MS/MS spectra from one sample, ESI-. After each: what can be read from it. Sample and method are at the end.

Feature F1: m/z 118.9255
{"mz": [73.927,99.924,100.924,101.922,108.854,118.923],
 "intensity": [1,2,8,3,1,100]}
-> Likely inorganic or metal-containing ion. tR 1094 s. Collision energy 21.5.

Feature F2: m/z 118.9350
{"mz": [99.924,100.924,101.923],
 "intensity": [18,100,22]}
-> Likely inorganic or metal-containing ion. This scan alone may not settle the call. The spectrum may be mixed. tR 1092 s. Collision energy 21.5.

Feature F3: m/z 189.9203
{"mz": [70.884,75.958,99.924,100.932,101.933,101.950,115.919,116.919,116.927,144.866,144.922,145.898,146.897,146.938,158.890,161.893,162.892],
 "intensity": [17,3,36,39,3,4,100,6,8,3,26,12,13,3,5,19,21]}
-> Likely inorganic or metal-containing ion. tR 1092 s. Collision energy 21.5.

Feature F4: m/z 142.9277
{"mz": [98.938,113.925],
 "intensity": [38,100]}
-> Likely inorganic or metal-containing ion. This scan alone may not settle the call. tR 1096 s. Collision energy 21.5.

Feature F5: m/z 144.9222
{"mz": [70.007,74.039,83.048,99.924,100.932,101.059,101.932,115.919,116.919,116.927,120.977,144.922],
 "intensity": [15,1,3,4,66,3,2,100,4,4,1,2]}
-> Likely inorganic or metal-containing ion. tR 1093 s. Collision energy 21.5.

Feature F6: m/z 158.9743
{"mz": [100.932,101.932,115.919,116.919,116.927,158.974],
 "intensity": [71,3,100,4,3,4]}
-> Likely inorganic or metal-containing ion. tR 1112 s. Collision energy 21.5.

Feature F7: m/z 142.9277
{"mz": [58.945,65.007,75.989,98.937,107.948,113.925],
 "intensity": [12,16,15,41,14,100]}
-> Likely inorganic or metal-containing ion. tR 1116 s. Collision energy 21.5.

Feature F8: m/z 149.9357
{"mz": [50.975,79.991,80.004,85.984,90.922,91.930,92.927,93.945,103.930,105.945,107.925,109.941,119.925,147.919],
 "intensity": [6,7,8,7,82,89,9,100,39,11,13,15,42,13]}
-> Likely inorganic or metal-containing ion. tR 1097 s. Collision energy 21.5.

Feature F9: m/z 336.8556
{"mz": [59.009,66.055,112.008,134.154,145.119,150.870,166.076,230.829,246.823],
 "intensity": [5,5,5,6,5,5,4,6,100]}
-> Likely inorganic or metal-containing ion. This scan alone may not settle the call. tR 1106 s. Collision energy 21.5.

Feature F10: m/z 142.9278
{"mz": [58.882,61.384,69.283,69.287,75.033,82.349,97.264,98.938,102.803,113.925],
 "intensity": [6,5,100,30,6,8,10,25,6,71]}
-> Likely inorganic or metal-containing ion. This scan alone may not settle the call. tR 1106 s. Collision energy 21.5.

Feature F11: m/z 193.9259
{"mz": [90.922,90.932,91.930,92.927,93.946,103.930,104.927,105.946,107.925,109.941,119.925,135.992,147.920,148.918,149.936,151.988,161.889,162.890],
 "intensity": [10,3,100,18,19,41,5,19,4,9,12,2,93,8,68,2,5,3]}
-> Likely inorganic or metal-containing ion. tR 1119 s. Collision energy 21.5.

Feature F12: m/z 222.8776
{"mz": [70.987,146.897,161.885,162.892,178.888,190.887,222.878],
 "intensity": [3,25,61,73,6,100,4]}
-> Likely inorganic or metal-containing ion. tR 1108 s. Collision energy 21.5.

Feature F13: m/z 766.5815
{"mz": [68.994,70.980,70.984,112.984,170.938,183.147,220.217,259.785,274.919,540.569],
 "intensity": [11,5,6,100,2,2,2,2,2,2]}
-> Tentative composition C42H81NNaO9-. This ion alone may not settle the call. tR 1108 s. Collision energy 21.5.

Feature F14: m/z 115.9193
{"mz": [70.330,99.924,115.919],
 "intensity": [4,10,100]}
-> Likely inorganic or metal-containing ion. This scan alone may not settle the call. tR 1093 s. Collision energy 21.5.

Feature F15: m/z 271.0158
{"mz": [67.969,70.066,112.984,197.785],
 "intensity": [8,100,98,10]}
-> Likely inorganic or metal-containing ion. tR 1098 s. Collision energy 21.5.

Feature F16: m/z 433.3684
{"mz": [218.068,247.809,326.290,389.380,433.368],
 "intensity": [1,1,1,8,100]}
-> Likely formula C28H50O3 ([M-H]-, ion C28H49O3-). tR 1117 s. Collision energy 21.5.

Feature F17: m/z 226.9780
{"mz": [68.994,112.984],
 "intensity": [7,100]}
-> Likely inorganic or metal-containing ion. This scan alone may not settle the call. tR 1105 s. Collision energy 21.5.

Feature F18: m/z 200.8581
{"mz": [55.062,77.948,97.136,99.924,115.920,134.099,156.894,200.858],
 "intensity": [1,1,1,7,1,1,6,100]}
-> Likely inorganic or metal-containing ion. tR 1092 s. Collision energy 21.5.

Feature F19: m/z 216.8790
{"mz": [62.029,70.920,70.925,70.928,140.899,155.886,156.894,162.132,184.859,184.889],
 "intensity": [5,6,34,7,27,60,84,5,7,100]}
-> Likely inorganic or metal-containing ion. tR 1093 s. Collision energy 21.5.

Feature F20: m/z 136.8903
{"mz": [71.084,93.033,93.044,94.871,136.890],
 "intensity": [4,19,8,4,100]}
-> Likely inorganic or metal-containing ion. This scan alone may not settle the call. tR 1096 s. Collision energy 21.5.

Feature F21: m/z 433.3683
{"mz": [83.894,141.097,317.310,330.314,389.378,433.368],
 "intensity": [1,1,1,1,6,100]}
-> Tentative composition C28H49O3-. tR 1095 s. Collision energy 21.5.
Peak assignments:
- 389.378 C27H49O- (CO2 lost)
- 433.368 C28H49O3- (precursor)

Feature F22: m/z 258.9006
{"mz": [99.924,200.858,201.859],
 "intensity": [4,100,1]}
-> Likely inorganic or metal-containing ion. This scan alone may not settle the call. tR 1094 s. Collision energy 21.5.

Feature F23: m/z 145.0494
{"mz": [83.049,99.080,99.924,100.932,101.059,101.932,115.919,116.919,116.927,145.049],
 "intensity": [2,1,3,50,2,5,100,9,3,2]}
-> Likely inorganic or metal-containing ion. The spectrum may be mixed. tR 1094 s. Collision energy 21.5.

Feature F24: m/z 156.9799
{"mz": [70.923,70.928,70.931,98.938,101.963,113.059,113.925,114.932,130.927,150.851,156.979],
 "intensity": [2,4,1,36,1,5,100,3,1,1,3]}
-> Likely inorganic or metal-containing ion. tR 1110 s. Collision energy 21.5.

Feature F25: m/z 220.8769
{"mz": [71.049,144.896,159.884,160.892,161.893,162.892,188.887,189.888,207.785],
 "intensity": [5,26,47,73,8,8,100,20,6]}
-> Likely inorganic or metal-containing ion. tR 1100 s. Collision energy 21.5.

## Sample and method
Organism or sample type: Solanum lycopersicum
Mass spectrometer: Thermo Q Exactive Plus Orbitrap
Study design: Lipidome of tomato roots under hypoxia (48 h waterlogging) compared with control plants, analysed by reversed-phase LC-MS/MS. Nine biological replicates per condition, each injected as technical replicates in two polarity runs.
Treatment: hypoxia (48 h waterlogging)
Method: C30 reversed phase, negative mode
Strain: Moneymaker
Material: roots
Extract: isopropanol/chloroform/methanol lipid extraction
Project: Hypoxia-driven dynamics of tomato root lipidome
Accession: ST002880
